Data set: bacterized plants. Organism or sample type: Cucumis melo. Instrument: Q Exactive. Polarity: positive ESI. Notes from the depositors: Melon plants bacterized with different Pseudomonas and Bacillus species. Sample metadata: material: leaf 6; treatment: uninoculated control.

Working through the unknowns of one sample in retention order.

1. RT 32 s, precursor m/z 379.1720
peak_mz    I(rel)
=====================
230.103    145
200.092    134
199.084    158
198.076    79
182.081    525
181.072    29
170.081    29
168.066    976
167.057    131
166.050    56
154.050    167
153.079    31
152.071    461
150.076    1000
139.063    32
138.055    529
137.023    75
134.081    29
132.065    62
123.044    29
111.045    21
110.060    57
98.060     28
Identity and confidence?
Fragments with one fitting formula: 168.066 C8H10NO3+, 154.050 C7H8NO3+, 152.071 C8H10NO2+, 150.076 C5H12NO4+, 138.055 C7H8NO2+, 132.065 C5H10NO3+, 110.060 C6H8NO+. No confident formula. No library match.

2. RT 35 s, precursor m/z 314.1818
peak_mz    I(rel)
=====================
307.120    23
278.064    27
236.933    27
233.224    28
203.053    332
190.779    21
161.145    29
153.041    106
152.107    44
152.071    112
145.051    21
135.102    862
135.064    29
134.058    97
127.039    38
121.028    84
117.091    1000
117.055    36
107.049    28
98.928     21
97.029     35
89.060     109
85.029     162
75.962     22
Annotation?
Best ion formula, uncertain: C12H28NO8+. Confidence 0.60.
Peaks: 85.029 C4H5O2+ | 89.060 C4H9O2+ | 117.091 C6H13O2+ | 121.028 C7H5O2+ | 135.102 C6H15O3+ | 152.071 C8H10NO2+ | 152.107 C9H14NO+ | 153.041 C7H7NO3+•

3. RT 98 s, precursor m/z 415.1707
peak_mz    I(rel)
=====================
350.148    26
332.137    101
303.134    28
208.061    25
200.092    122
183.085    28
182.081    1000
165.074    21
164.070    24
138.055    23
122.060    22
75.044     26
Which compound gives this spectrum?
Tentative formulas, best first: C18H27N2O9+, score 0.22. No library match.

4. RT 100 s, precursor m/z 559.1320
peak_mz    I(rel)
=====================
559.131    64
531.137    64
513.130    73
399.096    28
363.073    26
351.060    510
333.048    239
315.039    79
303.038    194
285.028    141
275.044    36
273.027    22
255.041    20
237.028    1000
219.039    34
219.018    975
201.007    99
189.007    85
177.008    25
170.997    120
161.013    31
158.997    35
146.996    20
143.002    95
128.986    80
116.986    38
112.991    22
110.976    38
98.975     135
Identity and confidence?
Tentative formulas, best first: C25H27N4O7S2+, score 0.27. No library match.

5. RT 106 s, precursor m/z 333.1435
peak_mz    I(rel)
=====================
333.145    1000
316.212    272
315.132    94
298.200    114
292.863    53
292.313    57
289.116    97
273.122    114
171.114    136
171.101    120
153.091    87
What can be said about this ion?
Best ion formula, uncertain: C17H21N2O5+. This ion alone may not settle the call.

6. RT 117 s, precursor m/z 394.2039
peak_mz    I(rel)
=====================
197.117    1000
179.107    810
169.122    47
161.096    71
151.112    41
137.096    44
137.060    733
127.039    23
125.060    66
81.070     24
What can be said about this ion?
Fragments with one fitting formula: 125.060 C7H9O2+. Tentative formulas, best first: C21H32NO4S+, score 0.35. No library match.

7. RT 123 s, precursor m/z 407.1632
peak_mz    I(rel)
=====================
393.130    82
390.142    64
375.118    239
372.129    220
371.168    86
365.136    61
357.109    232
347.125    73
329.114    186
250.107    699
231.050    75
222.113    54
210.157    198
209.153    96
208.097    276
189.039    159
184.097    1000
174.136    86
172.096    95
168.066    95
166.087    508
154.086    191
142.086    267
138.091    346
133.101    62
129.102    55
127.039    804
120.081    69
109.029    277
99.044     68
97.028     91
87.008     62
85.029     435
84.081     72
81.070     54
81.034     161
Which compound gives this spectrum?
Fragments with one fitting formula: 168.066 C8H10NO3+, 166.087 C9H12NO2+, 154.086 C8H12NO2+, 142.086 C7H12NO2+, 138.091 C8H12NO+, 133.101 C10H13+, 129.102 C6H13N2O+, 127.039 C6H7O3+, 120.081 C8H10N+, 109.029 C6H5O2+, 99.044 C5H7O2+, 97.028 C5H5O2+, 87.008 C3H3O3+, 85.029 C4H5O2+, 84.081 C5H10N+, 81.070 C6H9+, 81.034 C5H5O+. Tentative formulas, best first: C20H27N2O5S+, score 0.15. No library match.

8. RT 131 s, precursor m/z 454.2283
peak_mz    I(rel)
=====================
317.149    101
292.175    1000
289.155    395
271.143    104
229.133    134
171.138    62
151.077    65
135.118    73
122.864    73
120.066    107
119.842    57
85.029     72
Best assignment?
The ion is C19H36NO11+. This scan alone may not settle the call. Confidence 0.92.
Peaks: 85.029 C4H5O2+ | 120.066 C4H10NO3+ | 171.138 C10H19O2+ | 292.175 C13H26NO6+

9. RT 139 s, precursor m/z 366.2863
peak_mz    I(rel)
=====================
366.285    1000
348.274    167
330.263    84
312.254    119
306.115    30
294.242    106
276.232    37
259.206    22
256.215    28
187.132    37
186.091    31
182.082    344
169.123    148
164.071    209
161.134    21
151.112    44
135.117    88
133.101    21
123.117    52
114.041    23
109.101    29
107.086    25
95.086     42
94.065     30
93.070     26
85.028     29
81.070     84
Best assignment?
Neutral losses: 3 H2O to 312.254. Tentative formulas, best first: C18H40NO6+, score 0.84. Under C18H40NO6+: fragment formulas: 348.274 C18H38NO5+, 312.254 C18H34NO3+, 294.242 C18H32NO2+, 276.232 C18H30NO+, 187.132 C10H19O3+, 169.123 C10H17O2+, 151.112 C10H15O+, 135.117 C10H15+, 133.101 C10H13+, 123.117 C9H15+, 109.101 C8H13+, 107.086 C8H11+, 95.086 C7H11+, 94.065 C6H8N+, 93.070 C7H9+, 85.028 C4H5O2+, 81.070 C6H9+. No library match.

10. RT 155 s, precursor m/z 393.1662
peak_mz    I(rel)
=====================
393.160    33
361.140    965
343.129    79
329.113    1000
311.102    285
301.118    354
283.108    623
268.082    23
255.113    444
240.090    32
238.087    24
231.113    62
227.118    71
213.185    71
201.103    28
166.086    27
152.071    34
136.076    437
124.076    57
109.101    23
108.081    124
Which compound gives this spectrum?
Likely formula C19H24N2O7 ([M+H]+, ion C19H25N2O7+). Confidence 0.78.
Peaks: 108.081 C7H10N+ | 124.076 C7H10NO+ | 136.076 C8H10NO+ | 227.118 C14H15N2O+ | 231.113 C13H15N2O2+ | 255.113 C15H15N2O2+ | 283.108 C16H15N2O3+ | 301.118 C16H17N2O4+ (C3H8O3 lost) | 311.102 C17H15N2O4+ (C2H10O3 lost) | 329.113 C17H17N2O5+ (C2H8O2 lost) | 343.129 C18H19N2O5+ (CH6O2 lost) | 361.140 C18H21N2O6+ (CH4O lost)

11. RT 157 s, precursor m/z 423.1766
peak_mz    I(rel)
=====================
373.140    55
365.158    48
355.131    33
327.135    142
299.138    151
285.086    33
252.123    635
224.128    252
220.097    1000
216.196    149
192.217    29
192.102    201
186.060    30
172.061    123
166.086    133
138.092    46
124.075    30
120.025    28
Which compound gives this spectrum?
Likely formula C20H26N2O8 ([M+H]+, ion C20H27N2O8+). Confidence 0.72.
Peaks: 138.092 C8H12NO+ | 166.086 C9H12NO2+ | 172.061 C7H10NO4+ | 192.102 C11H14NO2+ | 220.097 C12H14NO3+ | 224.128 C12H18NO3+ | 252.123 C13H18NO4+ | 299.138 C17H19N2O3+ | 327.135 C18H19N2O4+ (C2H8O4 lost) | 373.140 C19H21N2O6+ (CH6O2 lost)

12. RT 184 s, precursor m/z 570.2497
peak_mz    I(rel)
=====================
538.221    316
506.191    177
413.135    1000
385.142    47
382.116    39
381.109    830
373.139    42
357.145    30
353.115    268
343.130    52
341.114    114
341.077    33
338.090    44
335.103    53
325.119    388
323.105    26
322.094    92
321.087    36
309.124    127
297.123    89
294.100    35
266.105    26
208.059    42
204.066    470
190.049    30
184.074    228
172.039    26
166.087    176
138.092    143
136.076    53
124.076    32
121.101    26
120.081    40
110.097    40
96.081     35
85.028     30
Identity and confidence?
Fragments with one fitting formula: 138.092 C8H12NO+, 136.076 C8H10NO+. No confident formula. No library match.

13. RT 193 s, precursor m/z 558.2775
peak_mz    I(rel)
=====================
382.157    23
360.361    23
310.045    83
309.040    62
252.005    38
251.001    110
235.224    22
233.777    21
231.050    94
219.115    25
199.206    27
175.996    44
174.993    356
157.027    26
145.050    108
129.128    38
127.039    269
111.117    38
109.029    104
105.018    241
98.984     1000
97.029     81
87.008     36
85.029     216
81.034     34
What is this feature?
The ion is C23H44NO14+. This scan alone may not settle the call. Much of the strong signal is not assigned to this ion.

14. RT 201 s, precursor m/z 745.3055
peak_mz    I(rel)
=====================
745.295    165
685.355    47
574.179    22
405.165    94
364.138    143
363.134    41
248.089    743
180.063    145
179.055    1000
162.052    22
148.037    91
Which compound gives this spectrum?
Tentative formulas, best first: C33H49N2O17+, score 0.11. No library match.

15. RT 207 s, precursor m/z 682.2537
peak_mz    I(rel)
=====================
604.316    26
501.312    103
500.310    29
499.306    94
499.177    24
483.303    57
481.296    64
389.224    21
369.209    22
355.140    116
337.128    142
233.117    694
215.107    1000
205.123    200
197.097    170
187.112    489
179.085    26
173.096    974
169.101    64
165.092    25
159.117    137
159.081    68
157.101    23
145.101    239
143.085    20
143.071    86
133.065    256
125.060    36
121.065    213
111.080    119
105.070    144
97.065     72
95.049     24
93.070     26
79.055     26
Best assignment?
Fragments with one fitting formula: 169.101 C13H13+, 159.117 C12H15+, 145.101 C11H13+, 143.071 C7H11O3+, 121.065 C8H9O+, 111.080 C7H11O+, 105.070 C8H9+, 97.065 C6H9O+. Tentative formulas, best first: C26H45NNaO18+, score 0.47; C28H44NO18+, score 0.26. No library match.
